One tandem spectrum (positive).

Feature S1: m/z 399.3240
399.325 22 C27H43O2+ (precursor)
381.315 22
300.164 57
299.161 407
243.099 30
200.076 67
199.073 999
143.010 179
125.000 59
102.099 30
101.096 440 C6H13O+
98.984 167
95.086 22
83.086 340 C6H11+
59.050 73 C3H7O+
58.074 36
57.070 777 C4H9+
55.055 306 C4H7+
Assignment: Ion formula C27H43O2+; adduct and structure open. This scan alone may not settle the call. RT 5.3 min.
Candidates for C27H42O2 [M+H]+, with the chance of each: CC(C)CCCC(C)C1CCC2C3CC=C4C(=O)C(O)=CCC4(C)C3CCC12C (0.15); CC(C)CCCC(C)C1CCC2C3CC=C4CC(=O)C(=O)CC4(C)C3CCC12C (0.06); CC(C)CCCC(C)C1CCC2C3=CC(=O)C4CC(=O)CCC4(C)C3CCC21C (in silico) (0.04); C#CC(O)CCC(C)C1CCC2C3CC=C4CC(C)(O)CCC4(C)C3CCC12C (0.03); none of these (0.72)

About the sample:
Organism or sample type: Rattus norvegicus
Instrument: Q Exactive
Run details: material: feces
Data set: ONR RatStudy
Accession: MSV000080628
